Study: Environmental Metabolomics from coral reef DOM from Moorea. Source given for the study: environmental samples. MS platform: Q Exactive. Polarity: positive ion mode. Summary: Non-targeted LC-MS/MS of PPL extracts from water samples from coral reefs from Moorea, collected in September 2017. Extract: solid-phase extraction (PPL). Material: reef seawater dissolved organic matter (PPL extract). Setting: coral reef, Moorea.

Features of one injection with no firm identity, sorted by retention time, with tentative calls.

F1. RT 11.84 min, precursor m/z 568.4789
83.086  5 [C6H11+]
85.101  19 [C6H13+]
87.044  4
89.060  100
97.101  7 [C7H13+]
99.117  2
107.070  2
111.117  5 [C8H15+]
117.091  5 [C6H13O2+]
133.086  53
177.112  18
221.139  3
237.081  2
283.175  3
299.062  3
313.308  4
327.201  8 [C14H31O8+]
357.337  3
447.347  3
551.452  11 [C30H63O8+ loss of NH3]
568.473  2 [precursor]
ID: [M+NH4]+ of C30H62O8; a weak lead is CCCCCCCCCCCCCCCCOCCOCCOCCOCCOCCOCCOCCO or something close to it. Class: Organooxygen compounds. Estimated probability 0.70.
Chance of each structure for C30H62O8 [M+NH4]+: CCCCCCCCCCCCCCCCOCCOCCOCCOCCOCCOCCOCCO: 70%; something else: 30%

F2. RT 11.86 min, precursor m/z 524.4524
83.086  6 [C6H11+]
85.101  19 [C6H13+]
89.060  100
97.101  8 [C7H13+]
100.112  6
111.117  4 [C8H15+]
133.086  54
177.112  18
283.175  16 [C12H27O7+]
289.216  3
313.311  6
317.211  9
335.222  3
447.347  3
507.427  21 [C28H59O7+ loss of NH3]
ID: [M+NH4]+ of C28H58O7; a weak lead is CCCCCCCCCCCCCCCCOCCOCCOCCOCCOCCOCCO or something close to it. Class: Organooxygen compounds. Estimated probability 0.56.
Chance of each structure for C28H58O7 [M+NH4]+: CCCCCCCCCCCCCCCCOCCOCCOCCOCCOCCOCCO: 56%; something else: 44%

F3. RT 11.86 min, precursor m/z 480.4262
83.086  4 [C6H11+]
85.101  18 [C6H13+]
89.060  100
97.101  6 [C7H13+]
111.117  3
133.086  53
151.097  4 [C6H15O4+]
177.112  9
239.149  18 [C10H23O6+]
313.310  3
371.163  4
447.348  3
463.400  17 [C26H55O6+ loss of NH3]
ID: [M+NH4]+ of C26H54O6; a weak lead is 2-[2-[2-[2-(2-hexadecoxyethoxy)ethoxy]ethoxy]ethoxy]ethanol, CCCCCCCCCCCCCCCCOCCOCCOCCOCCOCCO or something close to it. Class: Organooxygen compounds. Estimated probability 0.69.
Chance of each structure for C26H54O6 [M+NH4]+: 2-[2-[2-[2-(2-hexadecoxyethoxy)ethoxy]ethoxy]ethoxy]ethanol, CCCCCCCCCCCCCCCCOCCOCCOCCOCCOCCO: 69%; something else: 31%

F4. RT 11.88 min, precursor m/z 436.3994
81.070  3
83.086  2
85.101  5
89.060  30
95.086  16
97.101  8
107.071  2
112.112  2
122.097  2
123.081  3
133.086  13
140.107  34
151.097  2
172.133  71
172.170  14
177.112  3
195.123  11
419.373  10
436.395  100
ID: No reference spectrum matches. Formula: undetermined. Precursor loses NH3 to 419.373. Small ions: 172.170 C10H22NO+, 172.133 C9H18NO2+, 140.107 C8H14NO+, 133.086 C6H13O3+, 97.101 C7H13+, 95.086 C7H11+, 89.060 C4H9O2+, 85.101 C6H13+.

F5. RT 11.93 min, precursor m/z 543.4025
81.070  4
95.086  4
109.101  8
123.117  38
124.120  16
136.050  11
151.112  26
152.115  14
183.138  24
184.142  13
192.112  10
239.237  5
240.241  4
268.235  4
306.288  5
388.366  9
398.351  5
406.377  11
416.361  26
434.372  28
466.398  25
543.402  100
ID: Ion formula C32H56NaO5+; adduct and structure open. Another ion of the same compound would help confirm this.

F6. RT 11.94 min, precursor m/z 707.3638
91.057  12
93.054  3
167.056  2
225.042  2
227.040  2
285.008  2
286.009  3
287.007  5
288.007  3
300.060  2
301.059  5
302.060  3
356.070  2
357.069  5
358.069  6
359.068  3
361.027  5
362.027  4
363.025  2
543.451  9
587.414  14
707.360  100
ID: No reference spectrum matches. Formula: undetermined. Small ions: 93.054 C3H9O3+.

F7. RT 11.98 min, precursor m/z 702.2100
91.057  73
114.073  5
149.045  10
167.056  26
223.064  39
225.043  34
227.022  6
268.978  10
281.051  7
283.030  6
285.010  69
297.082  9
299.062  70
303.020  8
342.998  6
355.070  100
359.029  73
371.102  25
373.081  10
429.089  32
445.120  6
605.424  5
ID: Likely siloxane background ion. Estimated probability 0.95.

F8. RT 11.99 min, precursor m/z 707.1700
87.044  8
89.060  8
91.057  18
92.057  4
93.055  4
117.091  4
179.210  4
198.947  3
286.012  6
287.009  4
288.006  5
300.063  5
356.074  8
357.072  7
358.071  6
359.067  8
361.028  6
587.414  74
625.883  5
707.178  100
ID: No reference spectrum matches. Formula: undetermined. Small ions: 117.091 C6H13O2+, 93.055 C3H9O3+, 89.060 C4H9O2+, 87.044 C4H7O2+.
